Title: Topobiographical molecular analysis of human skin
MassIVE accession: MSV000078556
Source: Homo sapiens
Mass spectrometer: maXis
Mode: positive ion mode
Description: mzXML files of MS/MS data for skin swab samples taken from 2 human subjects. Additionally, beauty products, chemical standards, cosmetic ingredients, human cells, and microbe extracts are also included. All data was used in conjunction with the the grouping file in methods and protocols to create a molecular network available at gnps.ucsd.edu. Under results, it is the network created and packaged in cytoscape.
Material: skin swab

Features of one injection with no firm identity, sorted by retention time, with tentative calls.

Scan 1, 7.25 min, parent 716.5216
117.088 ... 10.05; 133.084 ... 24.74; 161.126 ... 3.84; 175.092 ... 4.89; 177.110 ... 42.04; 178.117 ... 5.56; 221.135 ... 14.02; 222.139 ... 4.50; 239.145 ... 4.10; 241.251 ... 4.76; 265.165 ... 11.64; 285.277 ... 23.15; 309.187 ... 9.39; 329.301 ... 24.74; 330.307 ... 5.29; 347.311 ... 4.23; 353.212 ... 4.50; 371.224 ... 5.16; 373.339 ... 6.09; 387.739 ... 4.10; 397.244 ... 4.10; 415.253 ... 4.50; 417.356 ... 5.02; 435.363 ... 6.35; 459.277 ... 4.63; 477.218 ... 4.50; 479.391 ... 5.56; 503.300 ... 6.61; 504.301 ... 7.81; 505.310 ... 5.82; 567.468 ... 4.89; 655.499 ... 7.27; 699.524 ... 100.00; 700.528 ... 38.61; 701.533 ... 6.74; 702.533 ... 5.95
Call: Ion formula probably C35H74NO13+.
Assigned peaks: 655.499 C34H71O11+ (CH3NO2 lost); 504.301 C21H46NO12+; 503.300 C22H47O12+; 479.391 C26H55O7+; 459.277 C20H43O11+; 435.363 C24H51O6+; 417.356 C24H49O5+; 415.253 C18H39O10+; 397.244 C18H37O9+; 371.224 C16H35O9+; 347.311 C20H43O4+; 329.301 C20H41O3+; 309.187 C14H29O7+; 285.277 C18H37O2+; 265.165 C12H25O6+; 241.251 C16H33O+; 239.145 C17H19O+; 221.135 C10H21O5+; 177.110 C8H17O4+; 133.084 C6H13O3+; 117.088 C6H13O2+
Candidates for C35H70O13 [M+NH4]+, with the chance of each: CCCCCCCCCCCCCCOCCOCCOCCOCCOCCOCCOCCOCCOCCOCCOC(=O)O (in silico) (14%); other (86%)

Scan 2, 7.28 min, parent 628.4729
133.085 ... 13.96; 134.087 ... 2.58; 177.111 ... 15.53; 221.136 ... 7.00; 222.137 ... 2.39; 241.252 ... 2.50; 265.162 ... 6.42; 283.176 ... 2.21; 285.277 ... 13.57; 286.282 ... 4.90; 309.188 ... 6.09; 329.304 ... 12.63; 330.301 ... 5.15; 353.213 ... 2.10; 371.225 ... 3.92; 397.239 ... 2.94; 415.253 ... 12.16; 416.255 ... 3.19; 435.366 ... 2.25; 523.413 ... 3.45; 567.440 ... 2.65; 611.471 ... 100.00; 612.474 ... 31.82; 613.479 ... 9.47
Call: Tentatively Squalamine, CC(C)C(CCC(C)C1CCC2C3C(O)CC4CC(NCCCNCCCCN)CCC4(C)C3CCC12C)OS(=O)(=O)O or a related isomer (C34H65N3O5S, [M+H]+).
Assigned peaks: 415.253 C22H39O5S+; 329.304 C20H41O3+; 309.188 C18H29O2S+; 285.277 C18H37O2+; 265.162 C16H25OS+
Candidates for C34H65N3O5S [M+H]+, with the chance of each: Squalamine, CC(C)C(CCC(C)C1CCC2C3C(O)CC4CC(NCCCNCCCCN)CCC4(C)C3CCC12C)OS(=O)(=O)O (37%); other (63%)

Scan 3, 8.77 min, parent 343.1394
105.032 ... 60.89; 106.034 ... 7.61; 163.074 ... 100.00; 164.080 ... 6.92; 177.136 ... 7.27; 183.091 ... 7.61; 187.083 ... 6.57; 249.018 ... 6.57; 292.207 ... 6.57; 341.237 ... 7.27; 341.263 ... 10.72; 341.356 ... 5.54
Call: Ion formula probably C16H23O8+. This scan alone may not settle the call.
Assigned peaks: 163.074 C10H11O2+; 105.032 C7H5O+

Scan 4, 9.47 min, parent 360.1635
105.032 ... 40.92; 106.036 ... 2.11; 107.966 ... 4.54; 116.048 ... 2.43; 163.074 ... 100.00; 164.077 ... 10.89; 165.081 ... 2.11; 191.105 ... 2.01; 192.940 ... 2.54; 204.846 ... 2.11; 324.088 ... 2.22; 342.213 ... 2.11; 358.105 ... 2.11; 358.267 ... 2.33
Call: Ion formula probably C16H26NO8+. This scan alone may not settle the call.
Assigned peaks: 163.074 C10H11O2+; 105.032 C7H5O+

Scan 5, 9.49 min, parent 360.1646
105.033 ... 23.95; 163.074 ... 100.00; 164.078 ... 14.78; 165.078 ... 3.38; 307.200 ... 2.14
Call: C16H26NO8+; most likely C16H22O8 as [M+NH4]+. No structure assigned. This scan alone may not settle the call.
Assigned peaks: 163.074 C10H11O2+; 105.033 C7H5O+

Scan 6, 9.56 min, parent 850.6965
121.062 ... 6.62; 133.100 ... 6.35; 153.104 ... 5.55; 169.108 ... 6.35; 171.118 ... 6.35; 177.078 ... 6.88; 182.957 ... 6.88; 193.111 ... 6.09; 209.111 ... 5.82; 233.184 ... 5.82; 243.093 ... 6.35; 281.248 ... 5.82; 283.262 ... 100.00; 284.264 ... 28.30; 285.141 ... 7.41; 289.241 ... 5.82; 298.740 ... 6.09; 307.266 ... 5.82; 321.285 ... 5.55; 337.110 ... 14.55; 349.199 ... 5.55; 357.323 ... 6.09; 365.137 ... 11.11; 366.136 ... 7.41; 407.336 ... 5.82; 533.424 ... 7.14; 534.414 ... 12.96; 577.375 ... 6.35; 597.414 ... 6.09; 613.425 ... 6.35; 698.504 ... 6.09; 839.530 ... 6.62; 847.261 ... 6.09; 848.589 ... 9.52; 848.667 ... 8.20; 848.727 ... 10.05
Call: Ion formula probably C54H92NO6+.
Assigned peaks: 597.414 C37H57O6+; 534.414 C32H56NO5+; 407.336 C22H47O6+; 365.137 C22H21O5+; 349.199 C20H29O5+; 283.262 C18H35O2+; 281.248 C18H33O2+; 133.100 C10H13+
